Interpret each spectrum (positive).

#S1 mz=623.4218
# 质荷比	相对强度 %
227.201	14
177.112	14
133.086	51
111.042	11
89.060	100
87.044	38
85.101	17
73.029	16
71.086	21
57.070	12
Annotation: By mass alone: 89.060 C4H9O2+, 87.044 C4H7O2+, 85.101 C6H13+, 73.029 C3H5O2+, 71.086 C5H11+, 57.070 C4H9+. Possible markers: 89.060 (polyethylene glycol unit). Observed at 7.2 min.

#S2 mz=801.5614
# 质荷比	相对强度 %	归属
256.235	8
255.232	100	C16H31O2+
177.112	5	C8H17O4+
133.086	21
89.060	37	C4H9O2+
87.044	13	C4H7O2+
71.086	6	C5H11+
Annotation: Likely CCCCCCCCCCCCCC(=O)OCCOCCOCCOCCOCCOCCOCCOCCOCCOCCOCCOCCOCCO or a close isomer (C40H80O15, [M+H]+). (p = 0.73). Observed at 7.2 min.
Possible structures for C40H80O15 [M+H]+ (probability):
  CCCCCCCCCCCCCC(=O)OCCOCCOCCOCCOCCOCCOCCOCCOCCOCCOCCOCCOCCO, p=73%
  none of these, p=27%

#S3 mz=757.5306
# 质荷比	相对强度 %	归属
256.235	8
255.232	100	C16H31O2+
133.086	12
89.060	23	C4H9O2+
87.044	5	C4H7O2+
Annotation: Likely CCCCCCCCCCCCCC(=O)OCCOCCOCCOCCOCCOCCOCCOCCOCCOCCOCCOCCO or a close isomer (C38H76O14, [M+H]+). (p = 0.73). Observed at 7.2 min.
Possible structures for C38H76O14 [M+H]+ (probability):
  CCCCCCCCCCCCCC(=O)OCCOCCOCCOCCOCCOCCOCCOCCOCCOCCOCCOCCO, p=73%
  none of these, p=27%

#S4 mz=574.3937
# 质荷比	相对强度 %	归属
291.231	46	C19H31O2+
247.205	35	C17H27O+
165.091	30	C10H13O2+
133.086	54
121.065	41	C8H9O+
89.060	88	C4H9O2+
87.044	28	C4H7O2+
85.101	39	C6H13+
73.029	100	C3H5O2+
71.086	61	C5H11+
Annotation: Tentatively CCCCCCCCCc1ccc(OCCOCCOCCOCCOCCOCCOCCC(=O)O)cc1 or a related isomer (C30H52O9, [M+NH4]+). (p = 0.52). Observed at 7.2 min.
Possible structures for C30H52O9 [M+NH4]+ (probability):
  CCCCCCCCCc1ccc(OCCOCCOCCOCCOCCOCCOCCC(=O)O)cc1, p=21%
  CCCCCCCCCc1ccc(OCCOCCOCCOCCOCCOCCOCCOC=O)cc1 (in silico), p=5%
  none of these, p=74%

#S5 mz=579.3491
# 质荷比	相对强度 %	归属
519.330	54
459.309	41
399.290	28
133.086	49
111.042	26	C4H8NaO2+
95.086	31	C7H11+
89.060	100	C4H9O2+
87.044	29	C4H7O2+
81.070	32	C6H9+
71.086	26	C5H11+
Annotation: Tentatively CCCCCCCCCc1ccc(OCCOCCOCCOCCOCCOCCOCCC(=O)O)cc1 or a related isomer (C30H52O9, [M+Na]+). Another ion of the same compound would help confirm this. (p = 0.51). Observed at 7.2 min.

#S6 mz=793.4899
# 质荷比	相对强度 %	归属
793.491	40	C38H74NaO15+ (precursor)
133.086	46
115.075	35	C6H11O2+
89.060	100	C4H9O2+
87.044	43	C4H7O2+
85.101	17	C6H13+
73.029	26	C3H5O2+
71.086	27	C5H11+
67.055	16	C5H7+
57.070	15	C4H9+
Annotation: Likely formula C38H74O15 ([M+Na]+, ion C38H74NaO15+). Another ion of the same compound would help confirm this. (p = 0.72). Observed at 7.2 min.

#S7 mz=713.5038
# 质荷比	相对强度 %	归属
256.235	7
255.232	100	C16H31O2+
133.086	10
89.060	19	C4H9O2+
Annotation: Likely CCCCCCCCCCCCCC(=O)OCCOCCOCCOCCOCCOCCOCCOCCOCCOCCOCCO or a close isomer (C36H72O13, [M+H]+). (p = 0.72). Observed at 7.2 min.
Possible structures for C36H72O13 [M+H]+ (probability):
  CCCCCCCCCCCCCC(=O)OCCOCCOCCOCCOCCOCCOCCOCCOCCOCCOCCO, p=72%
  none of these, p=28%

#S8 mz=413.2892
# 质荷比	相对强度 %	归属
413.288	54	C23H41O6+ (precursor)
233.226	47	C17H29+
149.132	41	C11H17+
135.117	40	C10H15+
121.101	57	C9H13+
109.101	46	C8H13+
95.085	100	C7H11+
93.070	38	C7H9+
81.070	83	C6H9+
67.055	53	C5H7+
Annotation: Tentative composition C23H41O6+. (p = 0.64). Observed at 7.3 min.
Possible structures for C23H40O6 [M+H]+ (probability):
  2,4-diacetyloxyheptadec-16-enyl acetate, C=CCCCCCCCCCCCC(CC(COC(C)=O)OC(C)=O)OC(C)=O, p=22%
  none of these, p=78%

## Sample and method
Organism or sample type: Homo sapiens
Mass spectrometer: Q Exactive
Study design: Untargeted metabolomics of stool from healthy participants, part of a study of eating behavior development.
Extract: ethanol-water (9:1)
Clinical group: healthy
Method: C18 RP-UHPLC, Q Exactive, positive mode
Material: stool
Study: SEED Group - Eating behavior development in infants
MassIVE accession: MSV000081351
